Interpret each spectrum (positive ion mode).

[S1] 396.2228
97.0648: 1000 C6H9O+
99.0440: 900 C5H7O2+
202.0777: 688
95.0855: 476 C7H11+
113.0597: 453 C6H9O2+
123.0804: 442
101.0597: 436 C5H9O2+
109.1012: 393 C8H13+
69.0699: 378 C5H9+
111.0804: 361 C7H11O+
Result: Ion C17H34NO9+, likely [M+NH4]+ of C17H30O9; structure open. Elutes at 12.5 min.

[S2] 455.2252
455.2253: 1000 precursor
123.0416: 642 C5H8NaO2+
209.0784: 500 C9H14NaO4+
202.0777: 408
267.1203: 287 C12H20NaO5+
193.0836: 268 C9H14NaO3+
97.0648: 245 C6H9O+
181.0835: 224 C8H14NaO3+
123.0804: 199
137.0572: 180 C6H10NaO2+
Result: Best ion formula, uncertain: C21H36NaO9+. Elutes at 12.7 min.

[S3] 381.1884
381.1885: 1000 precursor
109.1011: 369 C8H13+
209.0784: 297 C9H14NaO4+
95.0855: 251 C7H11+
123.0416: 250 C5H8NaO2+
123.0804: 226
363.3257: 211
193.0835: 204 C9H14NaO3+
97.0648: 203 C6H9O+
69.0699: 199 C5H9+
Result: Ion C18H30NaO7+, likely [M+Na]+ of C18H30O7; structure open. Elutes at 12.8 min.

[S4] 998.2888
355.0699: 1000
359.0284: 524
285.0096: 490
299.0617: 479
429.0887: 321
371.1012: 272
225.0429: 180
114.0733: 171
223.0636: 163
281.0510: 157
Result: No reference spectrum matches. Formula: undetermined. Elutes at 13.0 min.

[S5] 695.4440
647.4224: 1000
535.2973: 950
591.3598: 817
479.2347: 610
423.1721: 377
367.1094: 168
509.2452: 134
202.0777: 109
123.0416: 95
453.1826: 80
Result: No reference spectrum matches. Formula: undetermined. Elutes at 13.2 min.

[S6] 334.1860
97.0648: 1000 C6H9O+
115.0753: 499 C6H11O2+
99.0440: 457 C5H7O2+
113.0597: 440 C6H9O2+
101.0597: 426 C5H9O2+
109.0648: 369 C7H9O+
202.0777: 323
95.0855: 301 C7H11+
123.0804: 275
169.0860: 265 C9H13O3+
Result: Ion C15H28NO7+, likely [M+NH4]+ of C15H24O7; structure open. Elutes at 14.1 min.

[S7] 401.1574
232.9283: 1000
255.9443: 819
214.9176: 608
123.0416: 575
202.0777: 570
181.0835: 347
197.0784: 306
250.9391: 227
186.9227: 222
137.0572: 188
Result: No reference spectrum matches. Formula: undetermined. Elutes at 14.2 min.

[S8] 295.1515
295.1516: 1000 precursor
237.1097: 738 C11H18NaO4+ loss of C3H6O
123.0416: 267 C5H8NaO2+
195.0991: 176 C9H16NaO3+
179.0678: 155 C8H12NaO3+
123.0804: 132
202.0777: 87
181.0834: 81 C8H14NaO3+
109.1011: 72 C8H13+
97.0648: 59 C6H9O+
Result: Ion C14H24NaO5+, likely [M+Na]+ of C14H24O5; structure open. Elutes at 14.2 min.

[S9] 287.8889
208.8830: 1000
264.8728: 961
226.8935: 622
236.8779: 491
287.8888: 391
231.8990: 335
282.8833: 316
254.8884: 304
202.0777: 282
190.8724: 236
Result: Reads as inorganic or metal-containing ion. Elutes at 14.2 min.

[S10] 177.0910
177.0910: 1000 precursor
149.0233: 910
159.1168: 551
149.0961: 329 C10H13O+ loss of CO
131.0855: 296 C10H11+ loss of CH2O2
119.0855: 281 C9H11+ loss of C2H2O2
121.1011: 268
135.1168: 262
107.0855: 260 C8H11+ loss of C3H2O2
135.0804: 244 C9H11O+ loss of C2H2O
Result: Ion formula C11H13O2+; adduct and structure open. Elutes at 15.5 min.

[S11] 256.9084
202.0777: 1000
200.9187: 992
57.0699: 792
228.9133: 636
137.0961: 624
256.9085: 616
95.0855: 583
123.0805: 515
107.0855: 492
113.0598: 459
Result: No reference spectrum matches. Formula: undetermined. Precursor loses CO to 228.9133. Elutes at 15.9 min.

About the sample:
Source given for the study: environmental samples
Extract: PPL solid-phase extraction
Material: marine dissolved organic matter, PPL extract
Method: laboratory 19
Data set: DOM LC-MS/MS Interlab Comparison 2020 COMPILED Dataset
